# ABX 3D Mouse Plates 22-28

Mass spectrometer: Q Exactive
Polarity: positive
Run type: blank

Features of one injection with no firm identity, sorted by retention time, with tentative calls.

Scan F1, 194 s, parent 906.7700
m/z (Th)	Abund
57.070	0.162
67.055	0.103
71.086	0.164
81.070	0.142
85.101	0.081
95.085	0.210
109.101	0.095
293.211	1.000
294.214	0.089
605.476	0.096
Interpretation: Tentative composition C55H104NO8+.
Assigned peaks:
  m/z 57.070 C4H9+
  m/z 67.055 C5H7+
  m/z 71.086 C5H11+
  m/z 81.070 C6H9+
  m/z 85.101 C6H13+
  m/z 95.085 C7H11+
  m/z 109.101 C8H13+
  m/z 293.211 C18H29O3+
  m/z 605.476 C37H65O6+

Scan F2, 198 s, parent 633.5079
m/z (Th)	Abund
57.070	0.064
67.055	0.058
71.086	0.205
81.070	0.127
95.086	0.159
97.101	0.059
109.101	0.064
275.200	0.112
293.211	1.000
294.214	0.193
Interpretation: Formula candidates: C34H69N2O8+ 0.11. Fragments with one fitting formula: 109.101 C8H13+, 97.101 C7H13+, 95.086 C7H11+, 81.070 C6H9+, 71.086 C5H11+, 67.055 C5H7+, 57.070 C4H9+.

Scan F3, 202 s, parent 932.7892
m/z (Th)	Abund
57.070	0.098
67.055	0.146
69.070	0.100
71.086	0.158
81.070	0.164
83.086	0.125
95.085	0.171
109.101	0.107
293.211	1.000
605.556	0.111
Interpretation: Tentative composition C57H106NO8+. Estimated probability 0.78.
Assigned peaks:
  m/z 57.070 C4H9+
  m/z 67.055 C5H7+
  m/z 69.070 C5H9+
  m/z 71.086 C5H11+
  m/z 81.070 C6H9+
  m/z 83.086 C6H11+
  m/z 95.085 C7H11+
  m/z 109.101 C8H13+
  m/z 293.211 C18H29O3+

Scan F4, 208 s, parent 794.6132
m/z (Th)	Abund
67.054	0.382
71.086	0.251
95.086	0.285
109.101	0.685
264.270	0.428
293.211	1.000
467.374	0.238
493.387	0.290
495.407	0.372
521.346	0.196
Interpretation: Fragments with one fitting formula: 109.101 C8H13+, 95.086 C7H11+, 71.086 C5H11+, 67.054 C5H7+.

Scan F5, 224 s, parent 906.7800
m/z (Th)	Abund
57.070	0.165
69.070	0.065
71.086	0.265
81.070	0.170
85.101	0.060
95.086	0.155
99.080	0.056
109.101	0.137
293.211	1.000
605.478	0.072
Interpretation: Tentative composition C55H104NO8+.
Assigned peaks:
  m/z 57.070 C4H9+
  m/z 69.070 C5H9+
  m/z 71.086 C5H11+
  m/z 81.070 C6H9+
  m/z 85.101 C6H13+
  m/z 95.086 C7H11+
  m/z 99.080 C6H11O+
  m/z 109.101 C8H13+
  m/z 293.211 C18H29O3+
  m/z 605.478 C37H65O6+

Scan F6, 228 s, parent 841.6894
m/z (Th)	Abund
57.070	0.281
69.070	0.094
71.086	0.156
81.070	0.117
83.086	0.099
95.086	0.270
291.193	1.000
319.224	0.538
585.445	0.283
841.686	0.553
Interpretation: Fragments with one fitting formula: 95.086 C7H11+, 83.086 C6H11+, 81.070 C6H9+, 71.086 C5H11+, 69.070 C5H9+, 57.070 C4H9+.

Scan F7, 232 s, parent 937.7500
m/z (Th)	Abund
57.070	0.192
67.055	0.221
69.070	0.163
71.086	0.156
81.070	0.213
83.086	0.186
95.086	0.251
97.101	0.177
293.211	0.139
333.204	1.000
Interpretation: Tentative composition C57H102NaO8+.
Assigned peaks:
  m/z 57.070 C4H9+
  m/z 67.055 C5H7+
  m/z 69.070 C5H9+
  m/z 71.086 C5H11+
  m/z 81.070 C6H9+
  m/z 83.086 C6H11+
  m/z 95.086 C7H11+
  m/z 97.101 C7H13+
  m/z 293.211 C18H29O3+
  m/z 333.204 C18H30NaO4+

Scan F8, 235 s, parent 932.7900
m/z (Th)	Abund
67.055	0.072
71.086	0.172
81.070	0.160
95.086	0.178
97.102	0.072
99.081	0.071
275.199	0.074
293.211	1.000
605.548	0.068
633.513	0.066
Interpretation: Tentative composition C57H106NO8+. Estimated probability 0.78.
Assigned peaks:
  m/z 67.055 C5H7+
  m/z 71.086 C5H11+
  m/z 81.070 C6H9+
  m/z 95.086 C7H11+
  m/z 97.102 C7H13+
  m/z 99.081 C6H11O+
  m/z 275.199 C18H27O2+
  m/z 293.211 C18H29O3+
  m/z 605.548 C39H73O4+

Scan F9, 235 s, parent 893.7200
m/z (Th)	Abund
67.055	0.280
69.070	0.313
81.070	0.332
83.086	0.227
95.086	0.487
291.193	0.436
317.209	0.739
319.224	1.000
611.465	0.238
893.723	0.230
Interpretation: C55H98NaO7+; most likely C55H98O7 as [M+Na]+. No structure assigned. Estimated probability 0.95.
Assigned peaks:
  m/z 67.055 C5H7+
  m/z 69.070 C5H9+
  m/z 81.070 C6H9+
  m/z 83.086 C6H11+
  m/z 95.086 C7H11+
  m/z 291.193 C16H28NaO3+
  m/z 317.209 C18H30NaO3+
  m/z 319.224 C18H32NaO3+
  m/z 893.723 C55H98NaO7+ (precursor)

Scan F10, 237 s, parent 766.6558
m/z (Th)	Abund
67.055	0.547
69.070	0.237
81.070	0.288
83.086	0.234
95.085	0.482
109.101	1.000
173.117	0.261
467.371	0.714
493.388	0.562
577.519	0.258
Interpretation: Tentative composition C46H88NO7+.
Assigned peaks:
  m/z 67.055 C5H7+
  m/z 69.070 C5H9+
  m/z 81.070 C6H9+
  m/z 83.086 C6H11+
  m/z 95.085 C7H11+
  m/z 109.101 C8H13+
  m/z 173.117 C9H17O3+
  m/z 467.371 C28H51O5+
  m/z 493.388 C30H53O5+
  m/z 577.519 C37H69O4+

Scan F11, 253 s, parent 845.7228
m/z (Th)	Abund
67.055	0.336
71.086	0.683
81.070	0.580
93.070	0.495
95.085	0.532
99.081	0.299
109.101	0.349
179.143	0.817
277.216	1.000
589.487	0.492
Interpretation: Tentative composition C53H97O7+.
Assigned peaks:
  m/z 67.055 C5H7+
  m/z 71.086 C5H11+
  m/z 81.070 C6H9+
  m/z 93.070 C7H9+
  m/z 95.085 C7H11+
  m/z 99.081 C6H11O+
  m/z 109.101 C8H13+
  m/z 179.143 C12H19O+
  m/z 277.216 C18H29O2+

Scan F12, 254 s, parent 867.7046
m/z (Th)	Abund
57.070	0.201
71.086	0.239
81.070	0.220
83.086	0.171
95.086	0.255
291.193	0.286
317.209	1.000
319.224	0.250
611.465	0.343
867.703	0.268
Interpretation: Tentative composition C53H96NaO7+.
Assigned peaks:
  m/z 57.070 C4H9+
  m/z 71.086 C5H11+
  m/z 81.070 C6H9+
  m/z 83.086 C6H11+
  m/z 95.086 C7H11+
  m/z 291.193 C16H28NaO3+
  m/z 317.209 C18H30NaO3+
  m/z 319.224 C18H32NaO3+
  m/z 611.465 C37H64NaO5+
  m/z 867.703 C53H96NaO7+ (precursor)

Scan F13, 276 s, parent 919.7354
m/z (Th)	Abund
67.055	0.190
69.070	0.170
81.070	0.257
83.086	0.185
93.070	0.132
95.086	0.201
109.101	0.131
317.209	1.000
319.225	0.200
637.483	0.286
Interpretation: Tentative composition C57H100NaO7+.
Assigned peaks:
  m/z 67.055 C5H7+
  m/z 69.070 C5H9+
  m/z 81.070 C6H9+
  m/z 83.086 C6H11+
  m/z 93.070 C7H9+
  m/z 95.086 C7H11+
  m/z 109.101 C8H13+
  m/z 317.209 C18H30NaO3+

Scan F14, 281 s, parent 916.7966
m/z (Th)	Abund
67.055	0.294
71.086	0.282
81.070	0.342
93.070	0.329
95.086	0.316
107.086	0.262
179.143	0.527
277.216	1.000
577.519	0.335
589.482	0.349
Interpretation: C57H106NO7+; most likely C57H102O7 as [M+NH4]+. No structure assigned. Class: Glycerolipids. Estimated probability 0.94.
Assigned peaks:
  m/z 67.055 C5H7+
  m/z 71.086 C5H11+
  m/z 81.070 C6H9+
  m/z 93.070 C7H9+
  m/z 95.086 C7H11+
  m/z 107.086 C8H11+
  m/z 179.143 C12H19O+
  m/z 277.216 C18H29O2+
  m/z 577.519 C37H69O4+
  m/z 589.482 C37H65O5+

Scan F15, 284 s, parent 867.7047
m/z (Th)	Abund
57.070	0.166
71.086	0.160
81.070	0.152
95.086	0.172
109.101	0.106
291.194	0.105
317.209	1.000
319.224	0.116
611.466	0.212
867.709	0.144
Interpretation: Tentative composition C53H96NaO7+.
Assigned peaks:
  m/z 57.070 C4H9+
  m/z 71.086 C5H11+
  m/z 81.070 C6H9+
  m/z 95.086 C7H11+
  m/z 109.101 C8H13+
  m/z 317.209 C18H30NaO3+
  m/z 319.224 C18H32NaO3+
  m/z 611.466 C37H64NaO5+
  m/z 867.709 C53H96NaO7+ (precursor)

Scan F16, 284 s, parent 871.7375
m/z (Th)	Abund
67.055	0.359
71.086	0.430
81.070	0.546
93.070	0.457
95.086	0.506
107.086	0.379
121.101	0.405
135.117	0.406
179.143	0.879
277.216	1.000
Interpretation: Tentative composition C53H100NaO7+. Another ion of the same compound would help confirm this. Estimated probability 0.50.
Assigned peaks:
  m/z 67.055 C5H7+
  m/z 71.086 C5H11+
  m/z 81.070 C6H9+
  m/z 93.070 C7H9+
  m/z 95.086 C7H11+
  m/z 107.086 C8H11+
  m/z 121.101 C9H13+
  m/z 135.117 C10H15+
  m/z 179.143 C12H19O+
  m/z 277.216 C18H29O2+

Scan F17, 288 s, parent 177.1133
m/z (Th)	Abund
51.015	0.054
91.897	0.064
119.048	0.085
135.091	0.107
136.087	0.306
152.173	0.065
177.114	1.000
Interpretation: Tentative composition C9H13N4+. Estimated probability 0.78.
Assigned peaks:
  m/z 119.048 C6H5N3+•
  m/z 135.091 C8H11N2+ (loss of CH2N2)
  m/z 136.087 C7H10N3+ (loss of C2H3N)
  m/z 177.114 C9H13N4+ (precursor)

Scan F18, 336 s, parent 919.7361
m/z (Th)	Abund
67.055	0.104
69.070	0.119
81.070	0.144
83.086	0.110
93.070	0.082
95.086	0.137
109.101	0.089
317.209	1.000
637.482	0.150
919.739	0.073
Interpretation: Tentative composition C57H100NaO7+.
Assigned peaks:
  m/z 67.055 C5H7+
  m/z 69.070 C5H9+
  m/z 81.070 C6H9+
  m/z 83.086 C6H11+
  m/z 93.070 C7H9+
  m/z 95.086 C7H11+
  m/z 109.101 C8H13+
  m/z 317.209 C18H30NaO3+
  m/z 919.739 C57H100NaO7+ (precursor)

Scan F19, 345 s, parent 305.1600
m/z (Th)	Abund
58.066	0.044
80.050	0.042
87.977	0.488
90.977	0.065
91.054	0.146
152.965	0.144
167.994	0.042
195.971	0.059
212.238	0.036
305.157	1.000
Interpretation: Fragments with one fitting formula: 91.054 C7H7+, 80.050 C5H6N+, 58.066 C3H8N+. Often a marker: 91.054 (benzyl or tropylium); isomers are possible.

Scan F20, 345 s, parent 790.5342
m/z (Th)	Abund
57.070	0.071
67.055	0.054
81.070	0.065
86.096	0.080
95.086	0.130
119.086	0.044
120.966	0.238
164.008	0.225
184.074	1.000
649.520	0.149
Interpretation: Tentative composition C43H78NNaO8P+. Estimated probability 0.77.
Assigned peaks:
  m/z 57.070 C4H9+
  m/z 67.055 C5H7+
  m/z 81.070 C6H9+
  m/z 86.096 C5H12N+
  m/z 95.086 C7H11+
  m/z 119.086 C9H11+
  m/z 164.008 C2H8NNaO4P+

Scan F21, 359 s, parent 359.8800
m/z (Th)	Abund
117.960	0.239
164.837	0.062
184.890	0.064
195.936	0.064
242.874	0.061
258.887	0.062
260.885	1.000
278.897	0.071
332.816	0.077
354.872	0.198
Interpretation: Reads as inorganic or metal-containing ion. Estimated probability 0.80.

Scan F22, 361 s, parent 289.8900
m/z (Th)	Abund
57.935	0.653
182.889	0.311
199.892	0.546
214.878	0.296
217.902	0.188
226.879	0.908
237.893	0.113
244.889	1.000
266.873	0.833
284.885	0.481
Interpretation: Reads as inorganic or metal-containing ion. Estimated probability 0.80.

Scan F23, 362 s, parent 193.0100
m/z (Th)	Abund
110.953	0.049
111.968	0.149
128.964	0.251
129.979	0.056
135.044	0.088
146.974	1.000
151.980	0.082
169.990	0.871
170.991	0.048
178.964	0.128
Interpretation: Reads as inorganic or metal-containing ion. Estimated probability 0.80.

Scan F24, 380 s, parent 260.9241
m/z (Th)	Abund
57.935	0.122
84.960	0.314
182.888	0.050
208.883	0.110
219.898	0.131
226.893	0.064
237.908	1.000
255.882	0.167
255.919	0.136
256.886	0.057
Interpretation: Reads as inorganic or metal-containing ion. Estimated probability 0.80.

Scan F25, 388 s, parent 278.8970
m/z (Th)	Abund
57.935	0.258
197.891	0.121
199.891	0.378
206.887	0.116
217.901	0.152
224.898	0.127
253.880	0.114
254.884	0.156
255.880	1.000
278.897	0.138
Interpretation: Reads as inorganic or metal-containing ion. Estimated probability 0.80.

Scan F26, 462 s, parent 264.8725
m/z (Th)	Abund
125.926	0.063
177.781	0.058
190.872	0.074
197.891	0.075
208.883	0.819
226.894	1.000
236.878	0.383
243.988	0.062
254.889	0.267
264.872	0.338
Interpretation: Reads as inorganic or metal-containing ion. Estimated probability 0.80.

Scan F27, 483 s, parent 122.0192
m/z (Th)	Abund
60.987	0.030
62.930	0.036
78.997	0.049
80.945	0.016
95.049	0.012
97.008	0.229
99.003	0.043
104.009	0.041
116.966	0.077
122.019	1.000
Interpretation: Mass differences fit H2O to 104.009.

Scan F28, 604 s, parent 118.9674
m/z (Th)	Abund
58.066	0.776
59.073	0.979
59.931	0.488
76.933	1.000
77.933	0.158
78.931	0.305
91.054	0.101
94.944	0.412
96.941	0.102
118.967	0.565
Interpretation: Reads as inorganic or metal-containing ion. Estimated probability 0.80.

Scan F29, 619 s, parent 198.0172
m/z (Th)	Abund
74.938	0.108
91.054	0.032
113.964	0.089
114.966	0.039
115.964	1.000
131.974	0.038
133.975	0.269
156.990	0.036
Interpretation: Reads as inorganic or metal-containing ion. Estimated probability 0.80.

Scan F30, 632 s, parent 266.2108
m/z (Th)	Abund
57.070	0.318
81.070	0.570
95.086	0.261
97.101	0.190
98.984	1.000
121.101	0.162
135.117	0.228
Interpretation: Tentative composition C16H28NO2+. This scan alone may not settle the call. Estimated probability 0.89.
Assigned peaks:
  m/z 57.070 C4H9+
  m/z 81.070 C6H9+
  m/z 95.086 C7H11+
  m/z 97.101 C7H13+
  m/z 121.101 C9H13+
  m/z 135.117 C10H15+

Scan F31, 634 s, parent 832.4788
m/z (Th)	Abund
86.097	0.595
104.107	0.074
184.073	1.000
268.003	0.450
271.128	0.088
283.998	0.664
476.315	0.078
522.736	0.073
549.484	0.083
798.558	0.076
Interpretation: Fragments with one fitting formula: 104.107 C5H14NO+, 86.097 C5H12N+.

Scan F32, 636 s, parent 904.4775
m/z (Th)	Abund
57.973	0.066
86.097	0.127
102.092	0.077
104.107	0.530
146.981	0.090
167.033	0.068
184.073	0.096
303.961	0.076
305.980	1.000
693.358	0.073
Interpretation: Fragments with one fitting formula: 104.107 C5H14NO+, 102.092 C5H12NO+, 86.097 C5H12N+. Often a marker: 104.107 (choline); isomers are possible.

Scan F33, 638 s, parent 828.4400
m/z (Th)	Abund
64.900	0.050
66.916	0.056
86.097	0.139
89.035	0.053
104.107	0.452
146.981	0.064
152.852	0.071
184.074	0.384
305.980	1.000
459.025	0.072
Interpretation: Fragments with one fitting formula: 104.107 C5H14NO+, 86.097 C5H12N+. Often a marker: 104.107 (choline); isomers are possible.

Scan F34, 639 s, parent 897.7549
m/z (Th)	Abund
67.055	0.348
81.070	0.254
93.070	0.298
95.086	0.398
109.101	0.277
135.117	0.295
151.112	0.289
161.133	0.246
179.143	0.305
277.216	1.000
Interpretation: Fragments with one fitting formula: 161.133 C12H17+, 135.117 C10H15+, 109.101 C8H13+, 95.086 C7H11+, 93.070 C7H9+, 81.070 C6H9+, 67.055 C5H7+.
